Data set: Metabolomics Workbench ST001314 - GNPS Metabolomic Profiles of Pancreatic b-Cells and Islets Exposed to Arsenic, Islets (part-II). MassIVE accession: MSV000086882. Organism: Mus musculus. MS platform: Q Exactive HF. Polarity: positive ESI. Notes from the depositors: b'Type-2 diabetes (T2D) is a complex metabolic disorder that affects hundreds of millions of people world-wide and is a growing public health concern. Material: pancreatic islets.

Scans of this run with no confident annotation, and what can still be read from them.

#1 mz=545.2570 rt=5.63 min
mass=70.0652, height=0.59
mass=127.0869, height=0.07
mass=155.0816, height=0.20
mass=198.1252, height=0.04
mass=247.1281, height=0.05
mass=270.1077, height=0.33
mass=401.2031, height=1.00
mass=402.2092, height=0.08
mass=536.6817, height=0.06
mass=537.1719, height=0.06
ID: No formula scored well. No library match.

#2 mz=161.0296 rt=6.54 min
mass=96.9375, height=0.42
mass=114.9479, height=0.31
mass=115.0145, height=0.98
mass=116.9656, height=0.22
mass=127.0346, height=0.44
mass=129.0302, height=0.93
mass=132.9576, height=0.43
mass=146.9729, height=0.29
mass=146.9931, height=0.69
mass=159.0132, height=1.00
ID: No formula scored well. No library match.

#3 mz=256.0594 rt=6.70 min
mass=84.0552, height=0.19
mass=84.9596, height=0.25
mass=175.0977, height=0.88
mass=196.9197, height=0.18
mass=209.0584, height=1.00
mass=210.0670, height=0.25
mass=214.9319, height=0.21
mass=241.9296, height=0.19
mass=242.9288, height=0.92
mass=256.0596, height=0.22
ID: Composition C9H11ClN5O2+; not identified further.

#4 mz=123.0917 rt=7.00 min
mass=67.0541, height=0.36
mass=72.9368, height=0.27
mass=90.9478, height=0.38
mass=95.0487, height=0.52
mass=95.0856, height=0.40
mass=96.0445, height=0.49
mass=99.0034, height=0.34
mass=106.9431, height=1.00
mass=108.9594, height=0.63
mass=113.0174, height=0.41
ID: Best ion formula, uncertain: C7H11N2+. The call may need more than this one scan.

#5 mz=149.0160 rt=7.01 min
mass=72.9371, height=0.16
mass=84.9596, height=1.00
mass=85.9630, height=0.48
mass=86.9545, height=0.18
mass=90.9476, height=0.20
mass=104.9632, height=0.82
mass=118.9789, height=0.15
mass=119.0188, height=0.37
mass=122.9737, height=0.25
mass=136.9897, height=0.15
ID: Likely inorganic or metal-containing ion.

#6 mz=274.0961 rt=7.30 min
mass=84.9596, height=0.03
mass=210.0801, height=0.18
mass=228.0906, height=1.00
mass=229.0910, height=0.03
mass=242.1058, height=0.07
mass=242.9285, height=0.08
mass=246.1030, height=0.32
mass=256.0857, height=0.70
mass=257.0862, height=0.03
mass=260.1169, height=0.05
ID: Losses from the precursor: H2O to 256.0857, CH2O2 to 228.0906, CH2O2 + H2O to 210.0801. No formula scored well. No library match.

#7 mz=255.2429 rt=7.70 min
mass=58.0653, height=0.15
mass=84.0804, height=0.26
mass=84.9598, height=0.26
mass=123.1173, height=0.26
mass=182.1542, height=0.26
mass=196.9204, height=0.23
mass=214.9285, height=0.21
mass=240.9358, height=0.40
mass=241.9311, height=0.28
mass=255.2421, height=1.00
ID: No formula scored well. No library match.

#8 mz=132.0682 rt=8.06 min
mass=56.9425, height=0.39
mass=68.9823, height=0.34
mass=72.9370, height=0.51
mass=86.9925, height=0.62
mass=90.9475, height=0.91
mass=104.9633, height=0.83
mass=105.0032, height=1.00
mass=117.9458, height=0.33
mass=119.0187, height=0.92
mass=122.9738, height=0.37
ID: No formula scored well. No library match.

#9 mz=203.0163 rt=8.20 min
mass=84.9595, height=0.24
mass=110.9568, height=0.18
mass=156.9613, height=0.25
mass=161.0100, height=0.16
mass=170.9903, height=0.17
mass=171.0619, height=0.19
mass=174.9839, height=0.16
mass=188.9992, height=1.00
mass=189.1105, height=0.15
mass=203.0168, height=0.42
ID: Probably not a sample metabolite as such: calcium adduct ion, CaC5H11N2O2S+.

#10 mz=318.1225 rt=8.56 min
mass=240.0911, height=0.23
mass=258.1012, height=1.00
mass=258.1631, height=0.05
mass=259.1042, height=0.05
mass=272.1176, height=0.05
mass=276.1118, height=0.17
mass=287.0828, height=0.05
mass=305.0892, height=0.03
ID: Losses from the precursor: C2H2O to 276.1118, C2H4O2 to 258.1012. No formula scored well. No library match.

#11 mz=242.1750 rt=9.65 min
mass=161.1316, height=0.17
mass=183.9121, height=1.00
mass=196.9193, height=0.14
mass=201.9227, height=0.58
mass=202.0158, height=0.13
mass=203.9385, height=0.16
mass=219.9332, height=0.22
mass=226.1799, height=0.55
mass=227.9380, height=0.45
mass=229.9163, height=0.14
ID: C13H24NO3+; most likely C13H20O3 as [M+NH4]+. No structure assigned. Much of the strong signal is not assigned to this ion.

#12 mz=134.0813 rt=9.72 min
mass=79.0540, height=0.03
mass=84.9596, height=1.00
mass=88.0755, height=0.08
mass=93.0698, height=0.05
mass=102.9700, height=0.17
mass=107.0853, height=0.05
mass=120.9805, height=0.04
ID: Best ion formula, uncertain: C5H12NO3+. The call may need more than this one scan. Much of the strong signal is not assigned to this ion.

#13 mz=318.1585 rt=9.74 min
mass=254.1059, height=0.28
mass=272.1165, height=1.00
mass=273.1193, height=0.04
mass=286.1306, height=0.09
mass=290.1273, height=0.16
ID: Losses from the precursor: C2H4 to 290.1273, C2H6O to 272.1165. No formula scored well. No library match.

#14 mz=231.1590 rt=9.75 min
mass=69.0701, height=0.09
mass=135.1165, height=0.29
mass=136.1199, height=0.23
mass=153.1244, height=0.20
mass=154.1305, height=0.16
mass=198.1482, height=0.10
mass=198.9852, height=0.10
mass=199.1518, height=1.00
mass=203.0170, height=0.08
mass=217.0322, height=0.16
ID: Best ion formula, uncertain: C12H23O4+. The call may need more than this one scan. Much of the strong signal is not assigned to this ion.

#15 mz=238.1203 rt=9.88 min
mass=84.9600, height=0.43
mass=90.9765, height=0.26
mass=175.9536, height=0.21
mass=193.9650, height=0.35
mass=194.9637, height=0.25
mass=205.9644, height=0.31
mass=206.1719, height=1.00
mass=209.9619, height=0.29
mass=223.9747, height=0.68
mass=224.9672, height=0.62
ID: Composition C11H21KNO2+; not identified further. This ion alone may not settle the call. Much of the strong signal is not assigned to this ion.

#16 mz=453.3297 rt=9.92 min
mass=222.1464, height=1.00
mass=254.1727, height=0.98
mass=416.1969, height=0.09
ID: Best ion formula, uncertain: C23H46N2NaO5+.
Peak formulas, by exact mass: m/z 222.1464 C11H21NNaO2+; m/z 254.1727 C12H25NNaO3+ (C11H21NO2 lost)

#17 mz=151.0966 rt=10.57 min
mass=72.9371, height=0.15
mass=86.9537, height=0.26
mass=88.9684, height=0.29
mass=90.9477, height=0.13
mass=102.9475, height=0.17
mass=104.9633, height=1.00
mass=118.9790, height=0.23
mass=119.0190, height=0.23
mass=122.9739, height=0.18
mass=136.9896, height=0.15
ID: Likely inorganic or metal-containing ion.

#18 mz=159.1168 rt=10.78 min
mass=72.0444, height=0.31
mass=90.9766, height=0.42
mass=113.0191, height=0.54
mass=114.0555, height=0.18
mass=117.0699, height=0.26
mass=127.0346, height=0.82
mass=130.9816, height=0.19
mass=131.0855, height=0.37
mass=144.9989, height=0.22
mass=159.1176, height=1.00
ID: Best ion formula, uncertain: C12H15+. The call may need more than this one scan.

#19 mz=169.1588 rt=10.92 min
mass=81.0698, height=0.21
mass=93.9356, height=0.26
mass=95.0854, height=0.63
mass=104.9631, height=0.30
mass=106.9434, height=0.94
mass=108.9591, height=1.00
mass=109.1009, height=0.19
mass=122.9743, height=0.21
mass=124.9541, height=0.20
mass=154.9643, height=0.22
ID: C11H21O+; most likely C11H20O as [M+H]+. No structure assigned. Much of the strong signal is not assigned to this ion.

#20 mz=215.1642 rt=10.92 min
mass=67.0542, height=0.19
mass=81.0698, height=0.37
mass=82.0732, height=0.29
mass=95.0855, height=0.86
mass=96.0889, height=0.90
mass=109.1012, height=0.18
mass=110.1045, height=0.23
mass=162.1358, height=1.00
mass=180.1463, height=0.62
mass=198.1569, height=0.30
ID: C12H23O3+; most likely C12H22O3 as [M+H]+. No structure assigned. Much of the strong signal is not assigned to this ion.

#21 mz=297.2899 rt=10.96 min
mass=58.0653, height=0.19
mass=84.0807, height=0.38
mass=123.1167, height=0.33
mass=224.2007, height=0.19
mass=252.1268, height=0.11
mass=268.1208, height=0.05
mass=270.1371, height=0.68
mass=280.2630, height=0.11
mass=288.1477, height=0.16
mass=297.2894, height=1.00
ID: C18H37N2O+; most likely C18H36N2O as [M+H]+. No structure assigned.
Peak formulas, by exact mass: m/z 58.0653 C3H8N+; m/z 84.0807 C5H10N+; m/z 123.1167 C9H15+ (C9H22N2O lost); m/z 224.2007 C14H26NO+ (C4H11N lost); m/z 280.2630 C18H34NO+ (NH3 lost); m/z 297.2894 C18H37N2O+ precursor
Possible structures for C18H36N2O [M+H]+ (probability): N-(2,2,6,6-tetramethylpiperidin-4-yl)nonanamide, CCCCCCCCC(=O)NC1CC(C)(C)NC(C)(C)C1, p=46%; something else, p=54%

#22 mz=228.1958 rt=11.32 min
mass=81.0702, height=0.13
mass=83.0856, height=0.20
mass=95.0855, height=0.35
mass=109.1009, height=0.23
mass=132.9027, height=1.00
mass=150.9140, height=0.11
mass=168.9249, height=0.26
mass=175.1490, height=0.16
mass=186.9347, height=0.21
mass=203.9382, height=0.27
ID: Best ion formula, uncertain: C13H26NO2+. The call may need more than this one scan.

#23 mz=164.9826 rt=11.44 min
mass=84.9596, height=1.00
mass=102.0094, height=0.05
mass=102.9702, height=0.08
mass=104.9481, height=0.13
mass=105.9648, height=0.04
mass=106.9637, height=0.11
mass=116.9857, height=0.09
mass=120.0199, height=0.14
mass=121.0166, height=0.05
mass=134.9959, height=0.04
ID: Likely inorganic or metal-containing ion.

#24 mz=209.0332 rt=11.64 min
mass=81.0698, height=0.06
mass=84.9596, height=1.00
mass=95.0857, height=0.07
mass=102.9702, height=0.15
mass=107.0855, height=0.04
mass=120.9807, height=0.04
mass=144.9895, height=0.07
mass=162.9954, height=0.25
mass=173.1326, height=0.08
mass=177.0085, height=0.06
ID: No formula scored well. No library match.

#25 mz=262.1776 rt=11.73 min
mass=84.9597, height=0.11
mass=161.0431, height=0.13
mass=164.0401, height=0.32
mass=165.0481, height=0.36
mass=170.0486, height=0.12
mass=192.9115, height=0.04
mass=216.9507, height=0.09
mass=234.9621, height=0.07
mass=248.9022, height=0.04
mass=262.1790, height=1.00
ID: Composition C14H25NNaO2+; not identified further. This ion alone may not settle the call.

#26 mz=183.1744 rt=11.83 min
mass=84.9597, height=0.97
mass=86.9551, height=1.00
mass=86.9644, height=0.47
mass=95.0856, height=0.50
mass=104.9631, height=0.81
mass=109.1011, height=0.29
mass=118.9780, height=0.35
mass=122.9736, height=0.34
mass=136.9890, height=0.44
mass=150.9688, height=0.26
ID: Best ion formula, uncertain: C12H23O+. Much of the strong signal is not assigned to this ion.

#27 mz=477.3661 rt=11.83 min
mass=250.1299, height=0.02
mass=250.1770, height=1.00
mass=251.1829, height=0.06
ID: Best ion formula, uncertain: C26H50N2NaO4+.
Peak formulas, by exact mass: m/z 250.1770 C13H25NNaO2+

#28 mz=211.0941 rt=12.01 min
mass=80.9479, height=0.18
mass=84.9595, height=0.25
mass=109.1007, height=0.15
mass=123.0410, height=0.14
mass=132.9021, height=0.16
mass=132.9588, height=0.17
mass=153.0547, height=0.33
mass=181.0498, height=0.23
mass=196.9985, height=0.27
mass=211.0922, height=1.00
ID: No formula scored well. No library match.

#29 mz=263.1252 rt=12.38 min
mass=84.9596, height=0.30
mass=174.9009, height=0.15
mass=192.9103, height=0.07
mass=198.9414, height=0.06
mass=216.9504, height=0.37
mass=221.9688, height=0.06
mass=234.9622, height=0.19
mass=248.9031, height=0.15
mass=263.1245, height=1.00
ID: Likely inorganic or metal-containing ion.

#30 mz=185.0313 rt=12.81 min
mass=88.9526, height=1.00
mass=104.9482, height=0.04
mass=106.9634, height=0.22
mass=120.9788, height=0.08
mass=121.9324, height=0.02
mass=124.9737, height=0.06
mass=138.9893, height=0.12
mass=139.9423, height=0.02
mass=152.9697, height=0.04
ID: Likely inorganic or metal-containing ion.
